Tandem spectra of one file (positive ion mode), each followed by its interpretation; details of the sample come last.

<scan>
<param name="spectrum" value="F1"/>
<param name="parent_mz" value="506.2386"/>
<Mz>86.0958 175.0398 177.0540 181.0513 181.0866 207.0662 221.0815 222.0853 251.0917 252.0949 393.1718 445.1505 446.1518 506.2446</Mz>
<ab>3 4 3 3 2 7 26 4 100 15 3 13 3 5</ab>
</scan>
Best ion formula, uncertain: C26H36NO9+. Elutes at 4.0 min.
Fragment ions: 221.0815 = C12H13O4+; 251.0917 = C13H15O5+

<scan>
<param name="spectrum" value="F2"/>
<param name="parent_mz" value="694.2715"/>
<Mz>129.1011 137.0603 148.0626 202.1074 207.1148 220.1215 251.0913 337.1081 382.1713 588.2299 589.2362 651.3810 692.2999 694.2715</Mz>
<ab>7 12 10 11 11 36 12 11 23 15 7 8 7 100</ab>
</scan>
Small ions: 137.0603 C8H9O2+. Elutes at 4.0 min.

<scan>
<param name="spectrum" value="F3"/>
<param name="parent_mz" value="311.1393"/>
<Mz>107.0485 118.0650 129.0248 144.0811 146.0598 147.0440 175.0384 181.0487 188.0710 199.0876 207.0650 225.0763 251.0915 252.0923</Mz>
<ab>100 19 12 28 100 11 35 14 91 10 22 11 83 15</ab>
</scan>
Ion C18H19N2O3+, likely [M+H]+ of C18H18N2O3; structure open. Elutes at 4.1 min.
Candidates for C18H18N2O3 [M+H]+, with the chance of each: O=C(O)C(Cc1c[nH]c2ccccc12)NCc1ccc(O)cc1 (0.30); not listed (0.70)
Fragment ions: 107.0485 = C7H7O+; 118.0650 = C8H8N+; 144.0811 = C10H10N+; 146.0598 = C9H8NO+; 147.0440 = C9H7O2+; 175.0384 = C10H7O3+; 188.0710 = C11H10NO2+; 199.0876 = C12H11N2O+

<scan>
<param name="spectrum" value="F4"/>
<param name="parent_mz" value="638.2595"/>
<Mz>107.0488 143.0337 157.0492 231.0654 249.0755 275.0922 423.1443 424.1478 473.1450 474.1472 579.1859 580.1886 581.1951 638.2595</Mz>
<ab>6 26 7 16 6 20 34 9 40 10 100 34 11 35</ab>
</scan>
Losses from the precursor: C3H9N to 579.1859. Small ions: 107.0488 C7H7O+. Elutes at 4.1 min.

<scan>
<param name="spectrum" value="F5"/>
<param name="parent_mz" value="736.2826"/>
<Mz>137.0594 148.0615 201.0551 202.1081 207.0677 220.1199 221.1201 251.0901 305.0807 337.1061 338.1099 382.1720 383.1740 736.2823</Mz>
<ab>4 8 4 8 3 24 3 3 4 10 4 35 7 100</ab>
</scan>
Small ions: 148.0615 C6H6N5+. Elutes at 4.1 min.

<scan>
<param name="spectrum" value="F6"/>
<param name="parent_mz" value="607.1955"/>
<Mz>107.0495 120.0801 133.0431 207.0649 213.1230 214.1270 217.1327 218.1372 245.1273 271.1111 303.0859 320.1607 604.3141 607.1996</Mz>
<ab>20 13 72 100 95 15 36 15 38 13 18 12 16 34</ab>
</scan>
Small ions: 107.0495 C7H7O+. Elutes at 4.2 min.

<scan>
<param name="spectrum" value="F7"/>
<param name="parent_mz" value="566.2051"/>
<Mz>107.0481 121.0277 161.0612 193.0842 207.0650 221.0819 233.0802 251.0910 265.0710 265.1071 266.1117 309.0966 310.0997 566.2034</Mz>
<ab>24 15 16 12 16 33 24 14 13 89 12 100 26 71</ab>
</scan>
Unassigned. Elutes at 4.3 min.

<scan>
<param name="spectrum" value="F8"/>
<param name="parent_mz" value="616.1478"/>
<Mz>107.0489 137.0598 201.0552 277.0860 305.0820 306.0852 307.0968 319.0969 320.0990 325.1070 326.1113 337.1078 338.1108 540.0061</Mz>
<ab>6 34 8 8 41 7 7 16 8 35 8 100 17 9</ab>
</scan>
Small ions: 137.0598 C8H9O2+, 107.0489 C7H7O+. Elutes at 4.3 min.

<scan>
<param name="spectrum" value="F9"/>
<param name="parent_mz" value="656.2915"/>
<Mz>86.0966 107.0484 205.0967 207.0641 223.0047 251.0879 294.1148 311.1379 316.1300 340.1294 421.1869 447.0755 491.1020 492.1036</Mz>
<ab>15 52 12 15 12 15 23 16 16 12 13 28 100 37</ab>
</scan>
Small ions: 86.0966 C5H12N+. Elutes at 4.3 min.

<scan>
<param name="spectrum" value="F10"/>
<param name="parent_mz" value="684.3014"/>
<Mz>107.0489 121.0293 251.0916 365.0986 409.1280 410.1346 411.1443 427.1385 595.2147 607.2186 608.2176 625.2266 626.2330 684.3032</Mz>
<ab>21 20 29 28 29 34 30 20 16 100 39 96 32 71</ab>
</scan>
Losses from the precursor: C3H9N to 625.2266. Small ions: 107.0489 C7H7O+. Elutes at 4.3 min.

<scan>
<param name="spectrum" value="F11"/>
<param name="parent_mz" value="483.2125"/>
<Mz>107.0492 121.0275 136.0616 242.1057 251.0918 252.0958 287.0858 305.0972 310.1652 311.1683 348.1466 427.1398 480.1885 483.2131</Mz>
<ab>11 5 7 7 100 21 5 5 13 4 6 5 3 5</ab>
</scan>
Best ion formula, uncertain: C26H31N2O7+. Elutes at 4.4 min.
Candidates for C26H30N2O7 [M+H]+, with the chance of each: CCOC(=O)C(Cc1c[nH]c2ccccc12)NC(=O)CC1(c2oc(C)cc(=O)c2O)CCOCC1 (in silico) (0.15); not listed (0.85)
Fragment ions: 107.0492 = C7H7O+; 121.0275 = C7H5O2+; 251.0918 = C13H15O5+; 305.0972 = C23H13O+; 310.1652 = C16H24NO5+; 483.2131 = C26H31N2O7+ precursor

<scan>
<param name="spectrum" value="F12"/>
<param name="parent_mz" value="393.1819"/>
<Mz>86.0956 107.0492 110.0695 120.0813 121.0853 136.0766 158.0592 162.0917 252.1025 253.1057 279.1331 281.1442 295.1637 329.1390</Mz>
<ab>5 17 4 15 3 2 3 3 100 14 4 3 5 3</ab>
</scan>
Small ions: 120.0813 C8H10N+, 107.0492 C7H7O+. Elutes at 4.4 min.

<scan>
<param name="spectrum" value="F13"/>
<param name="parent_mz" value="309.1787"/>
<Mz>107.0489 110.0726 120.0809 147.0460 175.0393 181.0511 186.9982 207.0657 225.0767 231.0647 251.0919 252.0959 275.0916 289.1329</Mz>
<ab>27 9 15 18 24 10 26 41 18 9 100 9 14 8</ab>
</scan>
Small ions: 107.0489 C7H7O+. Elutes at 4.4 min.

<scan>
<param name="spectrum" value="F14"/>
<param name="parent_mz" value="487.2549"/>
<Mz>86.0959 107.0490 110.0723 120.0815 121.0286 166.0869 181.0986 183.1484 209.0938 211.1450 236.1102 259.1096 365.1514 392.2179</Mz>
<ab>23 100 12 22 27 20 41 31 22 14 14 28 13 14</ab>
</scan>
Small ions: 107.0490 C7H7O+, 86.0959 C5H12N+. Possible markers: 86.0959 (leucine or isoleucine immonium). Elutes at 4.4 min.

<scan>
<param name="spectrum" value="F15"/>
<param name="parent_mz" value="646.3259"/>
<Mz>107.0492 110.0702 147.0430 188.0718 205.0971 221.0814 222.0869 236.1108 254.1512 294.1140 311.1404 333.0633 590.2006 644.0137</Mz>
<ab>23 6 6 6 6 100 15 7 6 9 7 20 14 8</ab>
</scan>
Small ions: 107.0492 C7H7O+. Elutes at 4.5 min.

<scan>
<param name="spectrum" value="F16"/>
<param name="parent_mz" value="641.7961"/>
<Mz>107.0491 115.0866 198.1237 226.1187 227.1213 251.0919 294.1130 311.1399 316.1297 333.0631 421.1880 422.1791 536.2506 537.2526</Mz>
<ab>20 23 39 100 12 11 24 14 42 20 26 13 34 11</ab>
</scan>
Small ions: 115.0866 C5H11N2O+, 107.0491 C7H7O+. Elutes at 4.5 min.

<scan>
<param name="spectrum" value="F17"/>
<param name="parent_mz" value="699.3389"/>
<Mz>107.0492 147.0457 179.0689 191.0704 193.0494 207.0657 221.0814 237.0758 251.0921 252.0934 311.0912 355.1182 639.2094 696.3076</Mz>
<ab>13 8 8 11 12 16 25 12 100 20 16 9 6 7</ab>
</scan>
Small ions: 107.0492 C7H7O+. Elutes at 4.5 min.

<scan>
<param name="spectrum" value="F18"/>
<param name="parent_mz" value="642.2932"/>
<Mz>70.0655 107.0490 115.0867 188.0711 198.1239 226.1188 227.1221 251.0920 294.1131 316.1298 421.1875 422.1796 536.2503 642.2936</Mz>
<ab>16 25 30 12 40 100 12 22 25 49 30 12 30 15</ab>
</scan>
Small ions: 115.0867 C5H11N2O+, 107.0490 C7H7O+, 70.0655 C4H8N+. Possible markers: 70.0655 (proline immonium). Elutes at 4.5 min.

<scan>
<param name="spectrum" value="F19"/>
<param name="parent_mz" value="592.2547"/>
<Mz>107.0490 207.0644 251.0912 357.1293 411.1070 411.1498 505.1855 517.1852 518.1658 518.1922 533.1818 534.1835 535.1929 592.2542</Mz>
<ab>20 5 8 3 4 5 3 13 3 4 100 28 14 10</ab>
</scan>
Losses from the precursor: C3H9N to 533.1818. Small ions: 107.0490 C7H7O+. Elutes at 4.6 min.

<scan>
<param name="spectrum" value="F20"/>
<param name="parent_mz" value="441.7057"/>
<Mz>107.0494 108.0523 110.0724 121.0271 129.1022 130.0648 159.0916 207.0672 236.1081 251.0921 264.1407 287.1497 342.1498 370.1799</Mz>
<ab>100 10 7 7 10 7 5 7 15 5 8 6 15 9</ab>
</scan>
Small ions: 159.0916 C10H11N2+, 130.0648 C9H8N+, 129.1022 C6H13N2O+, 107.0494 C7H7O+. Elutes at 4.6 min.

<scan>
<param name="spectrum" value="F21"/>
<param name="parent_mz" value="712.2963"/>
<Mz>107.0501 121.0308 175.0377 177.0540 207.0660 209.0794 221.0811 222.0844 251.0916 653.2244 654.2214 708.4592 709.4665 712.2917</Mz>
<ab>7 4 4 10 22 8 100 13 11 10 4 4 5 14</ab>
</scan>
Best ion formula, uncertain: C37H46NO13+. Elutes at 4.7 min.
Fragment ions: 107.0501 = C7H7O+; 177.0540 = C10H9O3+; 207.0660 = C11H11O4+; 221.0811 = C12H13O4+; 251.0916 = C13H15O5+; 653.2244 = C34H37O13+ loss of C3H9N

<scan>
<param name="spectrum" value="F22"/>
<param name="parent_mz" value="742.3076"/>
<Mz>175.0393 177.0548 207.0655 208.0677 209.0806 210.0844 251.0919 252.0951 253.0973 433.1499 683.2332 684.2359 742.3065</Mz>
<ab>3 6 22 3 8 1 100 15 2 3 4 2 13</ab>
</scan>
Best ion formula, uncertain: C38H48NO14+. Another ion of the same compound would help confirm this. Elutes at 4.7 min.
Fragment ions: 177.0548 = C10H9O3+; 207.0655 = C11H11O4+; 209.0806 = C11H13O4+; 251.0919 = C13H15O5+; 683.2332 = C35H39O14+ loss of C3H9N; 742.3065 = C38H48NO14+ precursor

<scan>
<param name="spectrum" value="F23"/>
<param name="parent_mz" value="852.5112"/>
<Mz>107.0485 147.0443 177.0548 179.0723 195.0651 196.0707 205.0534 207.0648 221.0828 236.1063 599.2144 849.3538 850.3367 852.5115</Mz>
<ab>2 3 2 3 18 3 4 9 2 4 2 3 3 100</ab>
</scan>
Best ion formula, uncertain: C45H74NO14+. Elutes at 4.7 min.
Fragment ions: 107.0485 = C7H7O+; 147.0443 = C9H7O2+; 177.0548 = C10H9O3+; 179.0723 = C13H9N+•; 195.0651 = C10H11O4+; 207.0648 = C11H11O4+; 221.0828 = C15H11NO+•; 236.1063 = C16H14NO+; 852.5115 = C45H74NO14+ precursor

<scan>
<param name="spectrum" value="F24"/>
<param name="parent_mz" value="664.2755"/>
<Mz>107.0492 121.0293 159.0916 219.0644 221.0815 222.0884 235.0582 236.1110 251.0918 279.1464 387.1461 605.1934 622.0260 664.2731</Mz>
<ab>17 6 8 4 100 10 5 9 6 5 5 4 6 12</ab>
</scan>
Small ions: 159.0916 C10H11N2+, 107.0492 C7H7O+. Elutes at 4.8 min.

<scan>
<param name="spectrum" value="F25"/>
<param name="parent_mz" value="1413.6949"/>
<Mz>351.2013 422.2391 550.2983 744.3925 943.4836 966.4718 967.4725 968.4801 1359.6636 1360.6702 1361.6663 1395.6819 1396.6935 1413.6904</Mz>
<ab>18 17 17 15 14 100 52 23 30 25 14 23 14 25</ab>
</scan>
Losses from the precursor: H2O to 1395.6819, 3 H2O to 1359.6636. Elutes at 4.8 min.

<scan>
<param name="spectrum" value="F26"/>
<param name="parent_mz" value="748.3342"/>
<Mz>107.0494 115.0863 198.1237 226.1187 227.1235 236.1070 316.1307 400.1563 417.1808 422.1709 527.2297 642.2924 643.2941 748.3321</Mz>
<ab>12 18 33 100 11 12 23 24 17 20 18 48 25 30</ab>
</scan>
Small ions: 115.0863 C5H11N2O+, 107.0494 C7H7O+. Elutes at 4.9 min.

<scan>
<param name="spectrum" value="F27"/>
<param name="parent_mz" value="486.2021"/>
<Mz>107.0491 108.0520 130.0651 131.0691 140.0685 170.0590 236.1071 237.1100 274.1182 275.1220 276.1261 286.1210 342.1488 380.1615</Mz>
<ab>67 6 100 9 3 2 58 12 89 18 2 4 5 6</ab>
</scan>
Small ions: 130.0651 C9H8N+, 107.0491 C7H7O+. Possible markers: 130.0651 (indole methylene). Elutes at 4.9 min.

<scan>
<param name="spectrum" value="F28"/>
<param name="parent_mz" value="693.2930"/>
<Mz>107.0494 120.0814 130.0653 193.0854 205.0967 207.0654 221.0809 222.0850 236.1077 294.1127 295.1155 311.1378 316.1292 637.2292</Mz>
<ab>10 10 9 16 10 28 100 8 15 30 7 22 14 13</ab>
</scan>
Losses from the precursor: C4H8 to 637.2292. Small ions: 130.0653 C9H8N+, 120.0814 C8H10N+, 107.0494 C7H7O+. Elutes at 4.9 min.

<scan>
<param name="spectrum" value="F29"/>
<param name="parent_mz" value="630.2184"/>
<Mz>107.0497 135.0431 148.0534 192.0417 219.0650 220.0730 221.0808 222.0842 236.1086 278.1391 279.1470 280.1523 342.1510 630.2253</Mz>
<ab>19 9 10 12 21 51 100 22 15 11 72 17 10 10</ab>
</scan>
Small ions: 107.0497 C7H7O+. Elutes at 5.0 min.

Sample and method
Source given for the study: food metagenome
Instrument: maXis
Material: food and beverage
Extract: ethanol
Method: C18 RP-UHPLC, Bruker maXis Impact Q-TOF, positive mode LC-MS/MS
Dataset: Global Foodomics dataset 3500
